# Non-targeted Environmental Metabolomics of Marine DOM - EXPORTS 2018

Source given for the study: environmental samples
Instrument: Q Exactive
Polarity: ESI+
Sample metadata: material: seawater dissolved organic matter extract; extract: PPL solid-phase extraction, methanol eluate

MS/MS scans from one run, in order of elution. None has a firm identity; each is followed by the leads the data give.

Scan(Title=1, PrecursorMz=412.1598, Z="1+", RtS=201, ms2=[(241.1221,23,"C16H17O2+"),(267.1010,20,"C17H15O3+"),(269.1172,19,"C17H17O3+"),(285.1123,31,"C17H17O4+"),(287.1280,22,"C17H19O4+"),(289.1075,19,"C16H17O5+"),(303.1236,25,"C17H19O5+"),(313.1074,40,"C18H17O5+ (CH9NO4 lost)"),(313.1432,26),(330.1019,20),(330.1380,19),(331.0805,19,"C17H15O7+ (C2H11NO2 lost)"),(331.1176,69,"C18H19O6+ (CH7NO3 lost)"),(341.1027,19,"C19H17O6+ (H9NO3 lost)"),(348.1080,27,"C17H18NO7+ (C2H8O2 lost)"),(348.1509,26),(349.1294,52,"C18H21O7+ (CH5NO2 lost)"),(359.1118,73,"C19H19O7+ (2 H2O + NH3 lost)"),(359.1518,36),(366.1201,21),(376.1042,19),(376.1441,32),(377.0849,20),(377.1247,100),(377.1617,22),(394.1130,34),(394.1530,58),(395.1349,91,"C19H23O9+ (NH3 lost)")])
Composition C19H26NO9+; not identified further. (p = 1.00)

Scan(Title=2, PrecursorMz=279.1340, Z="1+", RtS=202, ms2=[(124.0758,7,"C7H10NO+"),(131.0856,4,"C10H11+"),(147.0916,11,"C9H11N2+"),(159.0803,4,"C11H11O+"),(161.0958,4,"C11H13O+"),(173.0954,4,"C12H13O+"),(176.0941,5,"C10H12N2O+•"),(187.0746,3,"C12H11O2+ (C2H8N2O2 lost)"),(187.1104,4),(188.1068,4,"C12H14NO+ (C2H5NO3 lost)"),(190.1219,4,"C12H16NO+ (C2H3NO3 lost)"),(191.1053,3),(215.1044,4),(216.1020,6,"C13H14NO2+ (CH5NO2 lost)"),(218.1181,4,"C13H16NO2+ (CH3NO2 lost)"),(219.1132,4,"C12H15N2O2+ (C2H4O2 lost)"),(233.1280,8,"C13H17N2O2+ (CH2O2 lost)"),(234.1119,10,"C13H16NO3+ (CH3NO lost)"),(235.1093,6),(235.1456,4),(244.0959,3),(247.1072,9,"C13H15N2O3+ (CH4O lost)"),(247.1441,6),(261.0882,4),(261.1233,26,"C14H17N2O3+ (H2O lost)"),(261.1599,7),(262.1076,9,"C14H16NO4+ (NH3 lost)"),(279.1344,100,"precursor")])
Ion formula probably C14H19N2O4+. A better scan would help confirm this. (p = 0.90)

Scan(Title=3, PrecursorMz=428.1546, RtS=203, ms2=[(163.0755,16,"C10H11O2+"),(215.1066,18,"C14H15O2+"),(241.0866,17),(243.1017,16,"C15H15O3+"),(255.1017,17,"C16H15O3+"),(259.0966,16,"C15H15O4+"),(273.1119,22,"C16H17O4+"),(283.0962,24,"C17H15O4+"),(285.1120,18,"C17H17O4+"),(287.0917,19,"C16H15O5+"),(301.1072,35,"C17H17O5+"),(303.1234,16,"C17H19O5+"),(305.1025,16,"C16H17O6+"),(311.0916,17,"C18H15O5+"),(319.1179,25,"C17H19O6+"),(329.1010,53,"C18H17O6+ (CH9NO4 lost)"),(329.1389,32),(333.0971,16,"C17H17O7+ (C2H9NO3 lost)"),(347.1125,70,"C18H19O7+ (CH7NO3 lost)"),(347.1491,17),(357.0950,24),(357.1346,28),(365.1227,48,"C18H21O8+ (CH5NO2 lost)"),(375.1044,60),(375.1489,34),(393.1141,100),(393.1556,26),(411.1241,58)])
Likely formula C19H22O10 ([M+NH4]+, ion C19H26NO10+). (p = 0.89)

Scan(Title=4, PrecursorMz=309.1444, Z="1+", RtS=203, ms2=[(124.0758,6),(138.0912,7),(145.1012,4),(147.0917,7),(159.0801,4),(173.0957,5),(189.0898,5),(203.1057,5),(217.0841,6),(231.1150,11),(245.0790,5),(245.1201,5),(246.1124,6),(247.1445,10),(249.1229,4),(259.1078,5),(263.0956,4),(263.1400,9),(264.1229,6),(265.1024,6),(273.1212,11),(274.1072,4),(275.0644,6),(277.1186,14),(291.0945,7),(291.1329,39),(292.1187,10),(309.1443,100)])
Likely formula C15H20N2O5 ([M+H]+, ion C15H21N2O5+).

Scan(Title=5, PrecursorMz=383.1335, Z="1+", RtS=203, ms2=[(173.0959,27,"C12H13O+"),(185.0965,29,"C13H13O+"),(189.0915,34,"C12H13O2+"),(201.0908,33,"C13H13O2+"),(213.0913,35,"C14H13O2+"),(217.0858,28,"C13H13O3+"),(227.1068,38,"C15H15O2+"),(229.1227,30,"C15H17O2+"),(231.1012,34,"C14H15O3+"),(241.0863,28,"C15H13O3+"),(255.1014,44,"C16H15O3+"),(259.0958,37,"C15H15O4+"),(273.1126,47,"C16H17O4+"),(283.0963,28,"C17H15O4+"),(291.1238,32,"C16H19O5+ (C2H4O4 lost)"),(301.1079,65,"C17H17O5+ (CH6O4 lost)"),(305.1050,28),(319.1199,80),(320.1117,29),(329.1023,36,"C18H17O6+ (3 H2O lost)"),(337.1317,45),(347.1151,71),(348.1095,35),(351.1205,30),(365.1294,100),(366.1154,35),(366.1633,29),(383.1372,72,"precursor")])
Likely formula C18H22O9 ([M+H]+, ion C18H23O9+). (p = 0.89)

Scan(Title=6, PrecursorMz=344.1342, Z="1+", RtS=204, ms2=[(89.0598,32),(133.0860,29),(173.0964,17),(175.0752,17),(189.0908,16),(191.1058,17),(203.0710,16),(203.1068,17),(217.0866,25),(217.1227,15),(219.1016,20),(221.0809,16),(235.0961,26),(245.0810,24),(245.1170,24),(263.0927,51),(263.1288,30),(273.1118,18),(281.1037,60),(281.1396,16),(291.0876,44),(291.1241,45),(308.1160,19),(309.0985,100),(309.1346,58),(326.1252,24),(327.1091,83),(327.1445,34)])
Likely formula C15H18O8 ([M+NH4]+, ion C15H22NO8+).

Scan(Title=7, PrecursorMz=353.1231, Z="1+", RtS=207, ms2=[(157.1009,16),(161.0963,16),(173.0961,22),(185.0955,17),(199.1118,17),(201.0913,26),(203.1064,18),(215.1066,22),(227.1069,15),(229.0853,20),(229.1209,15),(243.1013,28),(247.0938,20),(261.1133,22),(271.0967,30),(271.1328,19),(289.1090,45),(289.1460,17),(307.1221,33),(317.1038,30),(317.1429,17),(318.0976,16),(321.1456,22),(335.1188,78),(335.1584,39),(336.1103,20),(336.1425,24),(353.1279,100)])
Low-mass fragments fit 157.1009 C12H13+.

Scan(Title=8, PrecursorMz=224.1646, Z="1+", RtS=208, ms2=[(81.0701,5,"C6H9+"),(84.0810,1,"C5H10N+"),(95.0856,1,"C7H11+"),(101.0598,1,"C5H9O2+"),(116.0706,2,"C5H10NO2+"),(117.0549,1),(119.0859,1,"C9H11+"),(121.1016,1,"C9H13+"),(123.1168,11,"C9H15+"),(131.0704,1),(145.1013,1,"C11H13+ (C2H9NO2 lost)"),(150.0918,1,"C9H12NO+ (C4H10O lost)"),(162.0911,1,"C10H12NO+ (C3H10O lost)"),(162.1279,1,"C11H16N+ (C2H6O2 lost)"),(164.0698,1),(164.1071,2,"C10H14NO+ (C3H8O lost)"),(164.1435,5,"C11H18N+ (C2H4O2 lost)"),(178.0855,1),(178.1216,2),(180.1756,1,"C12H22N+ (CO2 lost)"),(192.1019,3),(196.0969,1),(206.0816,2),(206.1174,6),(206.1522,1),(224.1645,100,"precursor")])
Ion formula probably C13H22NO2+. (p = 0.89)

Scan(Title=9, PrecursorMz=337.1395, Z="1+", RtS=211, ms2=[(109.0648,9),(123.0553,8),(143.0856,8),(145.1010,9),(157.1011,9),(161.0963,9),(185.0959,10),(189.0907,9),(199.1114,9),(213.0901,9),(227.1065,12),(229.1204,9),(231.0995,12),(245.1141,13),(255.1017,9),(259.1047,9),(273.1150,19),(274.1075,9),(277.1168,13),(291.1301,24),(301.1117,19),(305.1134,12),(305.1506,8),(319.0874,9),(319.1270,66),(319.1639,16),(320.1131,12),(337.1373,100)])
Losses from the precursor: NH3 to 320.1131, CH4O to 305.1134. Low-mass fragments fit 157.1011 C12H13+, 145.1010 C11H13+, 143.0856 C11H11+, 123.0553 C6H7N2O+, 109.0648 C7H9O+.

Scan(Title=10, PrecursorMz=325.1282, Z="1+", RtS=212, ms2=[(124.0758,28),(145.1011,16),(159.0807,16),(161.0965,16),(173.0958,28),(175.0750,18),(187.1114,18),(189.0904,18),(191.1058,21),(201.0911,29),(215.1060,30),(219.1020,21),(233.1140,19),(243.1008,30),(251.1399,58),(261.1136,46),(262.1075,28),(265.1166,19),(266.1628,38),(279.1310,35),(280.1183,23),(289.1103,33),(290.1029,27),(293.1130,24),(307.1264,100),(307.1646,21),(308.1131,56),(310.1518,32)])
Likely formula C16H20O7 ([M+H]+, ion C16H21O7+).

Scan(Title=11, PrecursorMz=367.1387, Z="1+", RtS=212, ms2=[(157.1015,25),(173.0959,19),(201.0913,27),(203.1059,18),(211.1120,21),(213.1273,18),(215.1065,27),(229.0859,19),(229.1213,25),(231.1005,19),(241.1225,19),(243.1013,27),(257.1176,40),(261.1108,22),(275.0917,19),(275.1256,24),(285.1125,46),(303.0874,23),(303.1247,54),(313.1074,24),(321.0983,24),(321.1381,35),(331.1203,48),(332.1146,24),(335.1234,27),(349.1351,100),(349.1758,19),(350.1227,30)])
Losses from the precursor: 3 H2O to 313.1074. Low-mass fragments fit 157.1015 C12H13+.

Scan(Title=12, PrecursorMz=355.1388, Z="1+", RtS=216, ms2=[(161.0964,38,"C11H13O+"),(173.0962,40,"C12H13O+"),(175.0753,39,"C11H11O2+"),(177.0902,32,"C11H13O2+"),(189.0907,38,"C12H13O2+"),(203.0699,36,"C12H11O3+"),(203.1062,54,"C13H15O2+"),(217.0863,38,"C13H13O3+"),(217.1225,35,"C14H17O2+"),(227.1070,38,"C15H15O2+"),(229.1229,44,"C15H17O2+"),(231.1003,48),(245.1172,66,"C15H17O3+"),(247.0959,31,"C14H15O4+"),(263.0895,35),(273.1122,89,"C16H17O4+ (CH6O4 lost)"),(291.0869,46,"C15H15O6+ (C2H8O2 lost)"),(291.1239,76),(292.1189,32),(295.1324,44),(301.1072,42,"C17H17O5+ (3 H2O lost)"),(309.1355,44),(319.1195,83),(320.1145,43),(337.0922,38),(337.1335,100),(338.1249,72),(355.1393,65,"precursor")])
Likely formula C17H22O8 ([M+H]+, ion C17H23O8+). (p = 0.94)

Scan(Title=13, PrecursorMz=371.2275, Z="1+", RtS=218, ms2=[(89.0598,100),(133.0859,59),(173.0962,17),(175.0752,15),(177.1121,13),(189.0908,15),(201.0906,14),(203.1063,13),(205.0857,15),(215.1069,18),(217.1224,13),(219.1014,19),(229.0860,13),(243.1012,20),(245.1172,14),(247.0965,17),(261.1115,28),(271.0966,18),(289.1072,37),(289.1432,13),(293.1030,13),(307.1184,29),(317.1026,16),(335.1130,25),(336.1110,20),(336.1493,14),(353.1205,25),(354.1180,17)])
[M+H]+ of C16H34O9; probably Octaethylene glycol, OCCOCCOCCOCCOCCOCCOCCOCCO or a near isomer. Some main peaks are unassigned, so the spectrum may be mixed.

Scan(Title=14, PrecursorMz=323.1603, Z="1+", RtS=220, ms2=[(143.0856,5,"C11H11+"),(145.1013,5,"C11H13+"),(157.1011,5,"C12H13+"),(161.0961,5,"C11H13O+"),(173.0961,6,"C12H13O+"),(175.0750,5,"C11H11O2+"),(185.0960,6,"C13H13O+"),(187.1116,7,"C13H15O+"),(189.0899,7),(199.1117,6,"C14H15O+"),(203.1057,6,"C13H15O2+"),(213.0904,7,"C14H13O2+"),(215.1063,6,"C14H15O2+"),(217.1203,5),(231.1004,9),(241.1223,5),(245.1316,6),(259.0978,10),(259.1309,7),(273.1234,38,"C15H17N2O3+ (CH6O2 lost)"),(277.1124,11),(287.0944,6),(287.1317,8),(291.1341,12,"C15H19N2O4+ (CH4O lost)"),(305.1099,20),(305.1489,45,"C16H21N2O4+ (H2O lost)"),(306.1350,8),(323.1601,100,"precursor")])
Ion formula probably C16H23N2O5+. (p = 0.81)

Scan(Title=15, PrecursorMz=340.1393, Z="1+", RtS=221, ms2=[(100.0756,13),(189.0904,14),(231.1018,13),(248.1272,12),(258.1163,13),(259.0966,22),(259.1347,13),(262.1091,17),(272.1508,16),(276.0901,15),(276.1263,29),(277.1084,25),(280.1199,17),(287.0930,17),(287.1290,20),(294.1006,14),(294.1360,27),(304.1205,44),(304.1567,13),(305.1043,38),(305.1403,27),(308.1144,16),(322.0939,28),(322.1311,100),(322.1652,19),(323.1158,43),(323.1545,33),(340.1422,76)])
Ion formula probably C16H22NO7+. Another ion of the same compound would help confirm this.

Scan(Title=16, PrecursorMz=370.1495, Z="1+", RtS=221, ms2=[(173.0957,15,"C12H13O+"),(199.1116,15,"C14H15O+"),(201.0904,17,"C13H13O2+"),(203.1073,15,"C13H15O2+"),(215.1069,22,"C14H15O2+"),(227.1071,16,"C15H15O2+"),(243.1013,31,"C15H15O3+"),(245.1172,16,"C15H17O3+"),(261.1123,25,"C15H17O4+"),(271.0977,29),(271.1315,24),(289.1074,48,"C16H17O5+ (CH7NO3 lost)"),(289.1436,30),(292.1195,15),(299.1282,19),(306.0999,17),(306.1353,21),(307.1187,51,"C16H19O6+ (CH5NO2 lost)"),(317.1021,50,"C17H17O6+ (2 H2O + NH3 lost)"),(317.1382,35),(324.1464,16),(334.1304,27),(335.1130,100,"C17H19O7+ (H2O + NH3 lost)"),(335.1501,55),(352.1032,20),(352.1408,41),(353.1224,87,"C17H21O8+ (NH3 lost)"),(353.1611,24)])
Likely formula C17H20O8 ([M+NH4]+, ion C17H24NO8+). (p = 0.86)

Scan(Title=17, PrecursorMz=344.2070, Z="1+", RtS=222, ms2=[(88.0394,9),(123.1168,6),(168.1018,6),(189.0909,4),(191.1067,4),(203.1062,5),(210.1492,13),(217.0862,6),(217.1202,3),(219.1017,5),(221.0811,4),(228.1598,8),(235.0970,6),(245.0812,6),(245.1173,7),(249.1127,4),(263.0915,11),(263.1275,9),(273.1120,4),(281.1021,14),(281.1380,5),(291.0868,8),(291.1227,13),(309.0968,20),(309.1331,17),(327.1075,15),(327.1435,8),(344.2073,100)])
Likely calcium adduct ion: CaC12H33N4O3Na+. (p = 0.71)

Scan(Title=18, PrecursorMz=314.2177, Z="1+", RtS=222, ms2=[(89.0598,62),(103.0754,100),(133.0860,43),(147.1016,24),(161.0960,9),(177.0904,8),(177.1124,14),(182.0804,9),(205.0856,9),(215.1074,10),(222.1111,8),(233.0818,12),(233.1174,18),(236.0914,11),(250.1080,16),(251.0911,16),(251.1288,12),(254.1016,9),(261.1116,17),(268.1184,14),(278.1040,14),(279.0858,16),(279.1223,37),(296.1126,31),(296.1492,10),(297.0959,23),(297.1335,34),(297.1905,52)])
Likely formula C13H28O7 ([M+NH4]+, ion C13H32NO7+).

Scan(Title=19, PrecursorMz=412.1596, Z="1+", RtS=223, ms2=[(215.1066,16,"C14H15O2+"),(241.1228,17,"C16H17O2+"),(243.1020,16,"C15H15O3+"),(269.1174,15,"C17H17O3+"),(271.0970,16,"C16H15O4+"),(285.1120,30,"C17H17O4+"),(287.1277,15,"C17H19O4+"),(303.1238,20,"C17H19O5+"),(313.1068,33,"C18H17O5+ (CH9NO4 lost)"),(313.1436,25),(330.1382,18),(331.1176,68,"C18H19O6+ (CH7NO3 lost)"),(331.1539,17),(341.1030,23,"C19H17O6+ (H9NO3 lost)"),(341.1371,19),(348.1493,20),(349.1277,52,"C18H21O7+ (CH5NO2 lost)"),(359.1125,61,"C19H19O7+ (2 H2O + NH3 lost)"),(359.1500,34),(366.1153,19),(376.1047,16),(376.1455,25),(377.1234,100,"C19H21O8+ (H2O + NH3 lost)"),(377.1617,37),(394.0503,19),(394.1117,19),(394.1526,43),(395.1324,75,"C19H23O9+ (NH3 lost)")])
Likely formula C19H22O9 ([M+NH4]+, ion C19H26NO9+). (p = 0.88)
